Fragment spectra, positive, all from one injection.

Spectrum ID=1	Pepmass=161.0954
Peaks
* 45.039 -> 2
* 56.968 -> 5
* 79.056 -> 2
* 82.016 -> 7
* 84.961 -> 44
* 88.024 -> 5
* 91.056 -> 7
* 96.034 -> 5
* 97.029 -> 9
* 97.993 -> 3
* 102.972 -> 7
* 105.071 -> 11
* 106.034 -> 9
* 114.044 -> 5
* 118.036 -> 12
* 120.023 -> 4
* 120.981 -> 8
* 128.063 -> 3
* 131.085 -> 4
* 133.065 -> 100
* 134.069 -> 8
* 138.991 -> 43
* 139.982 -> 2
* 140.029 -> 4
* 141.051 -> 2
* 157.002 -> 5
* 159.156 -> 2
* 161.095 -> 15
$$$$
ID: Neutral losses: C2H4 to 133.065. Best ion formula, uncertain: C11H13O+. Confidence 0.81. tR 364 s.

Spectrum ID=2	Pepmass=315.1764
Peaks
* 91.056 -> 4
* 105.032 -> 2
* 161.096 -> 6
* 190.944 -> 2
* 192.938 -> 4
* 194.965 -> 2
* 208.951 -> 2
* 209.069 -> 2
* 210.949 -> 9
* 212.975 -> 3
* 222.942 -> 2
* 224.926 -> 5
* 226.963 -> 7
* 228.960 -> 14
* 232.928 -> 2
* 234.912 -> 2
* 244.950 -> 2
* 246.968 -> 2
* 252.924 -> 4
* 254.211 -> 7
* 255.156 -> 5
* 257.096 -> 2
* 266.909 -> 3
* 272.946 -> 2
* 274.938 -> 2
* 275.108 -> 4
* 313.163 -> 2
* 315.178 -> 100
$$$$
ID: Neutral losses: C2H4O2 to 255.156. C14H28NaO6+; most likely C14H28O6 as [M+Na]+. No structure assigned. tR 383 s.

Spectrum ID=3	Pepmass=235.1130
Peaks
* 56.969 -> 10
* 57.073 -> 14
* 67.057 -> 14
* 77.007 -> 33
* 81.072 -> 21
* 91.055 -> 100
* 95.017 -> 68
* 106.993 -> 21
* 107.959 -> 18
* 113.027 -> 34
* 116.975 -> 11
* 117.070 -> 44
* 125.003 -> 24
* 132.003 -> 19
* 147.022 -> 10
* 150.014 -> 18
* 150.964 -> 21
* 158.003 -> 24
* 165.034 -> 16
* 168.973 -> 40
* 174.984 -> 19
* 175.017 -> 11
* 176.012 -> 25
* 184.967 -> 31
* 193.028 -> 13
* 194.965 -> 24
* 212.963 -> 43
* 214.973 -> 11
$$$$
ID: Best ion formula, uncertain: C14H19OS+. Some main peaks are unassigned, so the spectrum may be mixed. tR 398 s.

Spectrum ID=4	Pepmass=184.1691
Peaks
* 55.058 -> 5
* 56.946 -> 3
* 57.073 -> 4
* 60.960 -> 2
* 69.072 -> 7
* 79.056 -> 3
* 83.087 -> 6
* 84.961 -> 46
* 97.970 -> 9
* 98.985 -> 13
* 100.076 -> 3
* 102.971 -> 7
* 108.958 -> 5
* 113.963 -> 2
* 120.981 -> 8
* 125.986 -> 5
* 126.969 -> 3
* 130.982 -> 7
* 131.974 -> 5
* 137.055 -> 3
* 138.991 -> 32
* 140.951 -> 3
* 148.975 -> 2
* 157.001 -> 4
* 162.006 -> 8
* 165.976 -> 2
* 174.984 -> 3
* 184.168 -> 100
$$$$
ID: Best ion formula, uncertain: C11H22NO+. tR 403 s.

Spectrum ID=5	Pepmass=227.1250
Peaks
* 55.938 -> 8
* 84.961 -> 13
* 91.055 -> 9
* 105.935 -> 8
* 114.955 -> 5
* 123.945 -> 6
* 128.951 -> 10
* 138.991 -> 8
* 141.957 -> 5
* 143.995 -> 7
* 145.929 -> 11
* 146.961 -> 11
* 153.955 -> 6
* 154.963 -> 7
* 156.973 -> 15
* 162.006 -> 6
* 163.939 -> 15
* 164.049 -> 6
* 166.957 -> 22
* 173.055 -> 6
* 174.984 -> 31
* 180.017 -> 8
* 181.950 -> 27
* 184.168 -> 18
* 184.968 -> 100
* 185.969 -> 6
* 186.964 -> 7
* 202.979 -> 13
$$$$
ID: Best ion formula, uncertain: C10H20NaO4+. Some main peaks are unassigned, so the spectrum may be mixed. tR 409 s.

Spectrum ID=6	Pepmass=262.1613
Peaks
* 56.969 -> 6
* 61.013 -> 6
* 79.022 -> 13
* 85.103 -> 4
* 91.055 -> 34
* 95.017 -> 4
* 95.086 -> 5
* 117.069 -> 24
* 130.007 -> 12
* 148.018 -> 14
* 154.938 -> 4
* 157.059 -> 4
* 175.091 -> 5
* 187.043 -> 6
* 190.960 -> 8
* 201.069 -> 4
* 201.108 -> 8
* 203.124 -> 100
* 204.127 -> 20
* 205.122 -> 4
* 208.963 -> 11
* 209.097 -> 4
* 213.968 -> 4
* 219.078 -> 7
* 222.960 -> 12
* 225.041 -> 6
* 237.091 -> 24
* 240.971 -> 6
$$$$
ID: Small ions: 95.086 C7H11+, 91.055 C7H7+. Possible markers: 91.055 (benzyl or tropylium). tR 418 s.

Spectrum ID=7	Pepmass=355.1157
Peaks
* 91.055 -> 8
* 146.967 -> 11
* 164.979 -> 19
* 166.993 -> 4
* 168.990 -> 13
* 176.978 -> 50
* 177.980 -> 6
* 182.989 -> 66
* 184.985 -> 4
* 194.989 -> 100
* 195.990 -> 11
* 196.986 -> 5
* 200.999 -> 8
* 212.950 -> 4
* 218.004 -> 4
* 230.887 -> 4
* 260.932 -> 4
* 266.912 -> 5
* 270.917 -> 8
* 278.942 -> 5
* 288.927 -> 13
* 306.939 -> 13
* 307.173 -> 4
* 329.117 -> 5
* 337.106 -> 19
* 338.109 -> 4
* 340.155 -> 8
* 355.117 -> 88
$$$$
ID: Neutral losses: H2O to 337.106. C18H20NaO6+; most likely C18H20O6 as [M+Na]+. No structure assigned. Confidence 0.70. tR 419 s.

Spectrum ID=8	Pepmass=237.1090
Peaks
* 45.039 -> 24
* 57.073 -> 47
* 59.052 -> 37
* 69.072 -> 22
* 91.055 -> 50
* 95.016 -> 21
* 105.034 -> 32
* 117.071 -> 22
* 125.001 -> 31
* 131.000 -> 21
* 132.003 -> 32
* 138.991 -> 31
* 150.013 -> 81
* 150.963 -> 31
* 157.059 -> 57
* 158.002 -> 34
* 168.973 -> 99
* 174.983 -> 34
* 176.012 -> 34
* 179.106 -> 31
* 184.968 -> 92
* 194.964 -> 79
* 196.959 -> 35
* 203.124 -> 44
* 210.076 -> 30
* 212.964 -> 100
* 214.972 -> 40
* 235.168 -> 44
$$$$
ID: No annotation. tR 422 s.

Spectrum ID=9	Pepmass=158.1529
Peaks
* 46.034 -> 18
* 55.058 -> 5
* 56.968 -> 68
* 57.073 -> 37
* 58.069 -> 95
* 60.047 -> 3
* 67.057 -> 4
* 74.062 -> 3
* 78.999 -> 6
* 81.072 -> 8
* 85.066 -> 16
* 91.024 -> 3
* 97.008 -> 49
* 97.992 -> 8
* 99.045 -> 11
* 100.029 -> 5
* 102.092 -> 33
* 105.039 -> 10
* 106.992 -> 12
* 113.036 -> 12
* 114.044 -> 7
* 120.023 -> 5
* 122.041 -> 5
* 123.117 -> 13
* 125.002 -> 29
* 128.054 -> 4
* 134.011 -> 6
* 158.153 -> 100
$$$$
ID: Neutral losses: H2O + NH3 to 123.117, C4H8 to 102.092. The ion is C9H20NO+. This scan alone may not settle the call. Some main peaks are unassigned, so the spectrum may be mixed. tR 432 s.

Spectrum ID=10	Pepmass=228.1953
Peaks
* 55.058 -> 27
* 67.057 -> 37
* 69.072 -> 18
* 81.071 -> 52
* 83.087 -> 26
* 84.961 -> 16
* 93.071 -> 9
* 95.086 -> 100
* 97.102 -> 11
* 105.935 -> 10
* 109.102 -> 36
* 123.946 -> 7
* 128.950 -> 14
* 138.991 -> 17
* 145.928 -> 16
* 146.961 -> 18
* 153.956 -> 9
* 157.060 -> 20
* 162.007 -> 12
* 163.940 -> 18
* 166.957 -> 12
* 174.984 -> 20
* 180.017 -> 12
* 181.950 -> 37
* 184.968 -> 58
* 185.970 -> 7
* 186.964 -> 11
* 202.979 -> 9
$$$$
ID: The ion is C13H26NO2+. This scan alone may not settle the call. Some main peaks are unassigned, so the spectrum may be mixed. tR 437 s.

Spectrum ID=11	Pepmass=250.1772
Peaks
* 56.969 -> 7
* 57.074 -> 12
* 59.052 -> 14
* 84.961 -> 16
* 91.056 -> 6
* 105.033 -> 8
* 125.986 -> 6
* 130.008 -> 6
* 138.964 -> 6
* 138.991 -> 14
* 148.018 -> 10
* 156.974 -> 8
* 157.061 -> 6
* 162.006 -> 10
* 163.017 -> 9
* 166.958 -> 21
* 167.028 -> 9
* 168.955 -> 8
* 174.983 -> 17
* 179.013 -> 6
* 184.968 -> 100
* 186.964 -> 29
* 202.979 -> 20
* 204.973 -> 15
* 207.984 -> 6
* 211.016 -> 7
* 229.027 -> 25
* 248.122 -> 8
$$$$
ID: Best ion formula, uncertain: C13H25NNaO2+. This ion alone may not settle the call. Some main peaks are unassigned, so the spectrum may be mixed. tR 443 s.

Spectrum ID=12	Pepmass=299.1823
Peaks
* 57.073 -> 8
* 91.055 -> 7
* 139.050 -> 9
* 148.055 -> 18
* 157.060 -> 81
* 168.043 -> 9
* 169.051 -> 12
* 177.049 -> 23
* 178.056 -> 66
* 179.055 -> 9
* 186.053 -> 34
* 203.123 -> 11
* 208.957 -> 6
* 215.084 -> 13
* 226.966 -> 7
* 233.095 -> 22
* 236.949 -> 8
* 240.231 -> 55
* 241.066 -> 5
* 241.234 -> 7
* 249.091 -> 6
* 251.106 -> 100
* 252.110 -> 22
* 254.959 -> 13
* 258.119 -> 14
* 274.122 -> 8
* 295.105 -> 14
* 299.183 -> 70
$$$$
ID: Small ions: 91.055 C7H7+. tR 447 s.

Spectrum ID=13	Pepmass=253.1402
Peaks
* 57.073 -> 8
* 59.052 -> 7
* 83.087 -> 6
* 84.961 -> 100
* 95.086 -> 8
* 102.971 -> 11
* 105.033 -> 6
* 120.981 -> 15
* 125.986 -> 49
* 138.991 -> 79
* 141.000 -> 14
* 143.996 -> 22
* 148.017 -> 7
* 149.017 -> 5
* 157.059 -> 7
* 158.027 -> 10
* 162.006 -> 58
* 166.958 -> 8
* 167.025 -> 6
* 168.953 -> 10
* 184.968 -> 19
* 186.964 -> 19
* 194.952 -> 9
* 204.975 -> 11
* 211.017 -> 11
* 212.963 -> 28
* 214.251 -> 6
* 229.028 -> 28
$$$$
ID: Small ions: 95.086 C7H11+, 83.087 C6H11+. tR 451 s.

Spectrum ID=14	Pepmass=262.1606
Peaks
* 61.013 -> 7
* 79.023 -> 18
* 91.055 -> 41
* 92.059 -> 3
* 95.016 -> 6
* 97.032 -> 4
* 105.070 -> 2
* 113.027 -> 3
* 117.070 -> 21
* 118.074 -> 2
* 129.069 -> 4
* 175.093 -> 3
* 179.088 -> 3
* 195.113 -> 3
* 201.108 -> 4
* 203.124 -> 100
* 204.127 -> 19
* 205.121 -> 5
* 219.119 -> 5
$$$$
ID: Small ions: 117.070 C9H9+, 91.055 C7H7+. Possible markers: 91.055 (benzyl or tropylium). tR 453 s.

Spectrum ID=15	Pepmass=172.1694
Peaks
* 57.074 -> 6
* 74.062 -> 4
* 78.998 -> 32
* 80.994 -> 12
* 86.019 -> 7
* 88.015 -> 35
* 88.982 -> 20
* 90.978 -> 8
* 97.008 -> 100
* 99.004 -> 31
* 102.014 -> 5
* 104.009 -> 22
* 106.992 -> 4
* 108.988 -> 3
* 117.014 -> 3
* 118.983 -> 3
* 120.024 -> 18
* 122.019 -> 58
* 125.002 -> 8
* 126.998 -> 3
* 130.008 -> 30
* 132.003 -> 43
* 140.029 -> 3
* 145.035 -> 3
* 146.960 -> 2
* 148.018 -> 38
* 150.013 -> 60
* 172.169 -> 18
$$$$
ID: Best ion formula, uncertain: C10H22NO+. Some main peaks are unassigned, so the spectrum may be mixed. tR 455 s.

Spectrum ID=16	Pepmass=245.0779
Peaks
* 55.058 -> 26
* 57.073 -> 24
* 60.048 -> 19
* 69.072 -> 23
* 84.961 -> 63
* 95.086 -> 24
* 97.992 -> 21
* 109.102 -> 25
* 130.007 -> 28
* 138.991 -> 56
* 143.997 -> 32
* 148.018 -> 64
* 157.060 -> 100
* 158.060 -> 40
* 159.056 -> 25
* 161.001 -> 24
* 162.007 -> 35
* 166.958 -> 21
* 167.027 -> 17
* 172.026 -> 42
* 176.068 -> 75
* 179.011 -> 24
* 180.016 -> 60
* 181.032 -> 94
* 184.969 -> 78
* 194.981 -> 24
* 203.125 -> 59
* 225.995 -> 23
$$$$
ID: Best ion formula, uncertain: C12H14NaO4+. Some main peaks are unassigned, so the spectrum may be mixed. tR 460 s.

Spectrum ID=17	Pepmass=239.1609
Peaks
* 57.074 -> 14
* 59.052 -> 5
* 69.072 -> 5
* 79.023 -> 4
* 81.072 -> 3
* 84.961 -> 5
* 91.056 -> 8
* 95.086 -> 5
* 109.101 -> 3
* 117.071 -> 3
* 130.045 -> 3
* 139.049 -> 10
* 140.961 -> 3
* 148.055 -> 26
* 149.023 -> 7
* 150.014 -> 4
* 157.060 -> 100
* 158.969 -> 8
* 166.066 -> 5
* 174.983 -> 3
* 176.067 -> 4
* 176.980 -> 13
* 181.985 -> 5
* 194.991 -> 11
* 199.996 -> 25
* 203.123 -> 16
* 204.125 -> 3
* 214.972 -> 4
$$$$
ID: Best ion formula, uncertain: C14H23O3+. The call may need more than this one scan. Some main peaks are unassigned, so the spectrum may be mixed. tR 468 s.

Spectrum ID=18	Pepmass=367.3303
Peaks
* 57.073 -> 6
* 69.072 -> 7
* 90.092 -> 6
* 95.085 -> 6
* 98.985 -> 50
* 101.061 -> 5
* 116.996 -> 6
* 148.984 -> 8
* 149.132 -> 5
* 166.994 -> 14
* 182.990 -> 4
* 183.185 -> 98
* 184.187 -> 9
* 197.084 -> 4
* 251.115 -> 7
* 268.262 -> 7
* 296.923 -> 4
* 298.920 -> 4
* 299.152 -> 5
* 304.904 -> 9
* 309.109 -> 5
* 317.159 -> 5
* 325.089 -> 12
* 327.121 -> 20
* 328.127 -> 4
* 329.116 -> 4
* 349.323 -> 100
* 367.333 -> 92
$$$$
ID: Neutral losses: H2O to 349.323. Small ions: 95.085 C7H11+, 90.092 C4H12NO+. tR 485 s.

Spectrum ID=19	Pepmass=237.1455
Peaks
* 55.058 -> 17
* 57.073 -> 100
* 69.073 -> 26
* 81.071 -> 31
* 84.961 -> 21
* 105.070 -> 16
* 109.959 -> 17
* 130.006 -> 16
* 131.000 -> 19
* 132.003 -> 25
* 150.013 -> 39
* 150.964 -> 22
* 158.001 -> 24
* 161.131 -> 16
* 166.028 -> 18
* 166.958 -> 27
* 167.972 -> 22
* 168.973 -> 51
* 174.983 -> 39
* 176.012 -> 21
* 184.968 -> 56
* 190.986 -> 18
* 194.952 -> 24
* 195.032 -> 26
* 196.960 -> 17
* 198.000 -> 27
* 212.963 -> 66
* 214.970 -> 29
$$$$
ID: Best ion formula, uncertain: C12H22NaO3+. The call may need more than this one scan. Some main peaks are unassigned, so the spectrum may be mixed. tR 486 s.

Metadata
Sample origin: Taonia atomaria
MS platform: LCMS-qTOF
Preparation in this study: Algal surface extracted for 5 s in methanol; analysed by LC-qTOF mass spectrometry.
Study design: Surface metabolites of the brown alga Taonia atomaria were extracted by a brief methanol dip as part of the EMBRC-France EMPREINTES project.
Run details: extract: methanol, 5 s surface dip; material: algal surface extract
Data set: Taonia atomaria EMPREINTES project
Keywords: Seaweed Surface Metabolomics
MassIVE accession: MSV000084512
